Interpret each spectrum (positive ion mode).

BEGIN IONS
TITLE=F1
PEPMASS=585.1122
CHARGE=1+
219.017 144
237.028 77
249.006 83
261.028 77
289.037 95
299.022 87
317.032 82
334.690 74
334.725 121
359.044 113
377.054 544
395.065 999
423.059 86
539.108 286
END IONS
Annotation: Precursor loses CH2O2 to 539.108. Tentative formulas, best first: C24H26ClN2O13+ (score 0.17, explains 85%). Eluted at 193 s.

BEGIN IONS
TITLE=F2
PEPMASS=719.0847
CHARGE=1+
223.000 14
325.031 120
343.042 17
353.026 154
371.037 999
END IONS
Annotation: Tentative formulas, best first: C32H24NaO18+ (score 0.20, explains 94%). Eluted at 254 s.

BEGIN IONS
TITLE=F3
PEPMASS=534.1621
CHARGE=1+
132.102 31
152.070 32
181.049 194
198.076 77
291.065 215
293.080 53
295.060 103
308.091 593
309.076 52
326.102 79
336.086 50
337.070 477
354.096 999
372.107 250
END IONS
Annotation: C25H28NO12+; most likely C25H27NO12 as [M+H]+. No structure assigned. Eluted at 115 s.

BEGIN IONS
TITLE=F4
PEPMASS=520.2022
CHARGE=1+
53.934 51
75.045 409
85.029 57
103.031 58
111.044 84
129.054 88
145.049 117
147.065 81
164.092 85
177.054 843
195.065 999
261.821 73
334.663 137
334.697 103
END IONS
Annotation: C22H34NO13+; most likely C22H30O13 as [M+NH4]+. No structure assigned. Eluted at 233 s.
Peak assignments: m/z 75.045 C3H7O2+ | m/z 85.029 C4H5O2+ | m/z 111.044 C6H7O2+ | m/z 129.054 C6H9O3+ | m/z 145.049 C6H9O4+ | m/z 147.065 C6H11O4+ | m/z 164.092 C6H14NO4+ | m/z 177.054 C10H9O3+ | m/z 195.065 C10H11O4+
Possible structures for C22H30O13 [M+NH4]+ (probability): Clemomandshuricoside B, COc1cc(C=CC(=O)OC2OC(COC3OC(C)C(O)C(O)C3O)C(O)C(O)C2O)ccc1O 11% | other 89%

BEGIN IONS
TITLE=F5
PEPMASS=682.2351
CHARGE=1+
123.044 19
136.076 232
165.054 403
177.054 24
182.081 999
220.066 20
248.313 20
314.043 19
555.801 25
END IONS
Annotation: Tentative formulas, best first: C31H40NO16+ (score 0.65, explains 80%). Assuming C31H40NO16+: fragment formulas: 182.081 C9H12NO3+, 165.054 C9H9O3+. Eluted at 116 s.

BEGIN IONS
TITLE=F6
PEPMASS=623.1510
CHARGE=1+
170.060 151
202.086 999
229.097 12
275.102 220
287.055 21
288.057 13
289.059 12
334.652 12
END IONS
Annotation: Best ion formula, uncertain: C30H27N2O13+. Eluted at 252 s.
Peak assignments: m/z 170.060 C11H8NO+ | m/z 202.086 C12H12NO2+ | m/z 275.102 C14H15N2O4+
Possible structures for C30H26N2O13 [M+H]+ (probability): Calcein, O=C(O)CN(CC(=O)O)Cc1cc2c(cc1O)Oc1cc(O)c(CN(CC(=O)O)CC(=O)O)cc1C21OC(=O)c2ccccc21 42% | other 58%

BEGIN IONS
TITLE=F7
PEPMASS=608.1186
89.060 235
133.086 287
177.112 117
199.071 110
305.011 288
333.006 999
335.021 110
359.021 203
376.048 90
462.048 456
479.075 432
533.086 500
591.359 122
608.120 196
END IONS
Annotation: Precursor loses C2H5NO2 to 533.086. By mass alone: 133.086 C6H13O3+, 89.060 C4H9O2+. Commonly read as 133.086 (polyethylene glycol unit), 89.060 (polyethylene glycol unit), though other structures fit. Eluted at 258 s.

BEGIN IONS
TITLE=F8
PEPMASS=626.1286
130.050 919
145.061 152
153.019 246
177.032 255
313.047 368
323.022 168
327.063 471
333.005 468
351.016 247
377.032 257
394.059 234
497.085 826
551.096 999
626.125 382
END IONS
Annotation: Precursor loses C2H5NO2 to 551.096, C5H7NO3 to 497.085. By mass alone: 145.061 C5H9N2O3+, 130.050 C5H8NO3+. Eluted at 224 s.

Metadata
Species: Cypripedium reginae
Instrument: Orbitrap Fusion
Run details: setting: botanical garden, adult live plants; material: flower
Dataset: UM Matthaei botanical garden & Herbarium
